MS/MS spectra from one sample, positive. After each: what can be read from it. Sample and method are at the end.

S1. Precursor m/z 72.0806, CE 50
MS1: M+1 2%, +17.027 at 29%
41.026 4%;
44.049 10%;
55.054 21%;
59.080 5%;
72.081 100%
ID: Ion C4H10N+, likely [M+H]+ of C4H9N; structure open. It comes off at 14.3 min.
Peak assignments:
  44.049: C2H6N+ (C2H4 lost)
  55.054: C4H7+ (NH3 lost)
  72.081: C4H10N+ precursor

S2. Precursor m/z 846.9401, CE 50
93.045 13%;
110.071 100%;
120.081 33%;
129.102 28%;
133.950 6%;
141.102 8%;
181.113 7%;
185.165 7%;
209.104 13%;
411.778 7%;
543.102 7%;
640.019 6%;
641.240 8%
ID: By mass alone: 141.102 C7H13N2O+, 129.102 C6H13N2O+, 120.081 C8H10N+, 110.071 C5H8N3+, 93.045 C5H5N2+. Formula: undetermined. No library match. The spectrum may be mixed. It comes off at 14.2 min.

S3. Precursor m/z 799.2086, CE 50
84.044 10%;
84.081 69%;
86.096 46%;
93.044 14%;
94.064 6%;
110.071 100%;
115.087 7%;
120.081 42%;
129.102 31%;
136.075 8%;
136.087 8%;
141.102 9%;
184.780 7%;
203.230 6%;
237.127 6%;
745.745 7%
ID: By mass alone: 141.102 C7H13N2O+, 136.087 C7H10N3+, 136.075 C8H10NO+, 129.102 C6H13N2O+, 120.081 C8H10N+, 115.087 C5H11N2O+, 110.071 C5H8N3+, 93.044 C5H5N2+, 86.096 C5H12N+, 84.081 C5H10N+, 84.044 C4H6NO+. Formula: undetermined. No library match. The spectrum may be mixed. It comes off at 14.2 min.

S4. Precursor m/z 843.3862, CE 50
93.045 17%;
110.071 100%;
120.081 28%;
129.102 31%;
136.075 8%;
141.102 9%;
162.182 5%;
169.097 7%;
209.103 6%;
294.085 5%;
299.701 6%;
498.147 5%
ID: By mass alone: 169.097 C8H13N2O2+, 141.102 C7H13N2O+, 129.102 C6H13N2O+, 120.081 C8H10N+, 110.071 C5H8N3+, 93.045 C5H5N2+. Formula: undetermined. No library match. It comes off at 14.3 min.

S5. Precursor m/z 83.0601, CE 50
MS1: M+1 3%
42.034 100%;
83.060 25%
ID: Ion formula C4H7N2+; adduct and structure open. This scan alone may not settle the call. It comes off at 14.3 min.
Peak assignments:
  42.034: C2H4N+ (C2H3N lost)
  83.060: C4H7N2+ precursor

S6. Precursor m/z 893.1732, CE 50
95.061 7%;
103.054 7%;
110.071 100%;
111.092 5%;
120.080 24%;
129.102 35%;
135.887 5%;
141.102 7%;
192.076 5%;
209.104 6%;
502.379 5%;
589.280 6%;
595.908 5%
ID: By mass alone: 141.102 C7H13N2O+, 129.102 C6H13N2O+, 120.080 C8H10N+, 110.071 C5H8N3+, 103.054 C8H7+, 95.061 C5H7N2+. Formula: undetermined. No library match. The spectrum may be mixed. It comes off at 14.2 min.

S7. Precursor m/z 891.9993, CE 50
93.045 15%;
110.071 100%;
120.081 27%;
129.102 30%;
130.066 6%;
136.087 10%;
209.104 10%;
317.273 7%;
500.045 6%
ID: By mass alone: 129.102 C6H13N2O+, 120.081 C8H10N+, 110.071 C5H8N3+, 93.045 C5H5N2+. Formula: undetermined. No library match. The spectrum may be mixed. It comes off at 14.3 min.

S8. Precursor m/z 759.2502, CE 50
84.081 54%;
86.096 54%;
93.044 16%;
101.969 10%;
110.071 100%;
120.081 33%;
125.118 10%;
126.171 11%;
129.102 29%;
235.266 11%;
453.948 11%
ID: By mass alone: 129.102 C6H13N2O+, 120.081 C8H10N+, 110.071 C5H8N3+, 93.044 C5H5N2+, 86.096 C5H12N+, 84.081 C5H10N+. Formula: undetermined. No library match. The spectrum may be mixed. It comes off at 14.3 min.

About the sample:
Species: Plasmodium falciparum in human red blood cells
Acquired on: Thermo Orbitrap Exploris 240
Health: infected
Time: 8 h
Material: red blood cells
Treatment: vehicle (DMSO)
Strain: PfD7-GFP
Run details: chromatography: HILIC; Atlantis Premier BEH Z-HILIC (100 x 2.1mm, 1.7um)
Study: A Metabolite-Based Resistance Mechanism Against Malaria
